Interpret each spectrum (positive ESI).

dict(spectrum_id="F1", precursor_mz=331.1490, charge_state="1+", x=np.array([70.066,71.069,85.029,97.029,116.071,127.040,134.060,152.071,169.134,170.082,170.138,182.082,200.092,237.124,285.146,295.131,313.141,331.152]), rel=np.array([0.521,0.132,0.121,0.105,0.106,0.097,0.110,0.350,0.180,0.540,0.288,0.312,0.210,0.258,0.118,0.112,0.578,1.000]), assignment=["C4H8N+","","C4H5O2+","C5H5O2+","C5H10NO2+","C6H7O3+","C8H8NO+","C8H10NO2+","C9H17N2O+","C8H12NO3+","","C9H12NO3+","C9H14NO4+","C12H17N2O3+ loss of C2H6O4","C13H21N2O5+ loss of CH2O2","C14H19N2O5+ loss of 2 H2O","C14H21N2O6+ loss of H2O","precursor"])
Annotation: Ion formula probably C14H23N2O7+. Observed at 260 s.

dict(spectrum_id="F2", precursor_mz=373.1349, charge_state="1+", x=np.array([70.066,84.045,102.055,116.071,129.066,130.050,134.045,161.060,169.061,187.072,195.076,213.087,241.082,283.130,307.129,309.108,355.154,356.136]), rel=np.array([0.639,0.983,0.703,0.290,0.330,0.524,0.616,0.322,0.232,0.389,0.436,0.261,0.411,0.751,0.275,0.532,1.000,0.236]), assignment=["C4H8N+","C4H6NO+","C4H8NO2+","C5H10NO2+","C5H9N2O2+","C5H8NO3+","C4H8NO4+","C10H9O2+","C7H9N2O3+","C7H11N2O4+","C9H11N2O3+","","C10H13N2O5+","C13H19N2O5+ loss of CH2N2O3","","","",""])
Annotation: Ion formula probably C14H21N4O8+. Observed at 261 s.

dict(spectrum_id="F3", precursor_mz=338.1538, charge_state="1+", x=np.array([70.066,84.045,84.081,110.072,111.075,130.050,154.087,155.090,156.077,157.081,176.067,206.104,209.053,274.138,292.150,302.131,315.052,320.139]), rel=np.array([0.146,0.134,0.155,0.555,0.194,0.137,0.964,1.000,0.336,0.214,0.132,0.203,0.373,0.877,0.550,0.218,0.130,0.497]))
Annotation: Mass differences fit CH2O2 to 292.150, CH2O2 + H2O to 274.138. Small ions: 156.077 C6H10N3O2+, 154.087 C8H12NO2+, 130.050 C5H8NO3+, 110.072 C5H8N3+, 84.081 C5H10N+, 84.045 C4H6NO+, 70.066 C4H8N+. Candidate ion formulas, none certain: C16H24N3O3S+ (score 0.44, explains 66%). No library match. Observed at 261 s.

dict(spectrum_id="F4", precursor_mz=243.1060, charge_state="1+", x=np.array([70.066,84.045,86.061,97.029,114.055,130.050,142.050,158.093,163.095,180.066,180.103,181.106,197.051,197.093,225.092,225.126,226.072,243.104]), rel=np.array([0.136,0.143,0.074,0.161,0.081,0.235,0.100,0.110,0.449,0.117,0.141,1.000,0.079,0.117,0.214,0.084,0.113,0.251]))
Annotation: Small ions: 158.093 C6H12N3O2+, 130.050 C5H8NO3+, 114.055 C5H8NO2+, 97.029 C5H5O2+, 86.061 C4H8NO+, 84.045 C4H6NO+. No confident formula. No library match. Observed at 262 s.

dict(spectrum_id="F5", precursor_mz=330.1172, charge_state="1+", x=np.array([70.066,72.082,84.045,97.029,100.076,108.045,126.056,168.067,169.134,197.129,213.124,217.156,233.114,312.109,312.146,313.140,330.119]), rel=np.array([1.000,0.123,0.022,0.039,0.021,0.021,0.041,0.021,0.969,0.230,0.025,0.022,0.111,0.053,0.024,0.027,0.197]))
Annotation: Small ions: 72.082 C4H10N+, 70.066 C4H8N+. No confident formula. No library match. Observed at 264 s.

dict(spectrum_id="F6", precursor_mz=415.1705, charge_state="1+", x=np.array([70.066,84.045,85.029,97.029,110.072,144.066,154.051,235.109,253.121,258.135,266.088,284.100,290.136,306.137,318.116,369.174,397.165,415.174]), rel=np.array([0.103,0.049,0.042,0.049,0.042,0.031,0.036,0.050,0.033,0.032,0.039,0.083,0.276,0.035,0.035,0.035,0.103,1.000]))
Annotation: Mass differences fit C6H12O6 to 235.109. Small ions: 154.051 C7H8NO3+, 110.072 C5H8N3+, 97.029 C5H5O2+, 85.029 C4H5O2+, 70.066 C4H8N+. No confident formula. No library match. Observed at 264 s.

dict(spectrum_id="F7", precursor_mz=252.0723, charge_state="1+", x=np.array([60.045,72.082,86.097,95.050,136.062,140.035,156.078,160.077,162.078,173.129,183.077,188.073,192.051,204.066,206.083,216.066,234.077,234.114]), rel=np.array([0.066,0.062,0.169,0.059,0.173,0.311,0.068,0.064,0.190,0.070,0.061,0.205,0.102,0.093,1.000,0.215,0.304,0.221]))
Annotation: Small ions: 162.078 C7H8N5+, 156.078 C6H10N3O2+, 136.062 C5H6N5+. No confident formula. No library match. Observed at 265 s.

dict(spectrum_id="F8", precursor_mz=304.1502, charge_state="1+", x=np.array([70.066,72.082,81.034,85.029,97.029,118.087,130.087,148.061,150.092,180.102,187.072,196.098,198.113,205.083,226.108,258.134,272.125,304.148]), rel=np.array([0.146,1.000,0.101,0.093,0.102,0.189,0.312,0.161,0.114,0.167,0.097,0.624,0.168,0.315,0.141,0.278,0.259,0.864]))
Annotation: Mass differences fit CH4O to 272.125. Small ions: 150.092 C9H12NO+, 130.087 C6H12NO2+, 118.087 C5H12NO2+, 97.029 C5H5O2+, 85.029 C4H5O2+, 81.034 C5H5O+, 72.082 C4H10N+, 70.066 C4H8N+. No confident formula. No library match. Observed at 267 s.

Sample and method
Source given for the study: cereal vinegar sediment (food)
Mass spectrometer: Q Exactive HF-X
This injection: material: cereal vinegar sediment; extract: 80% methanol; method: positive mode, HSS T3, Q Exactive HF-X
Title: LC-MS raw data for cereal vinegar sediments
Keywords: cereal vinegar sediment, LC-MS
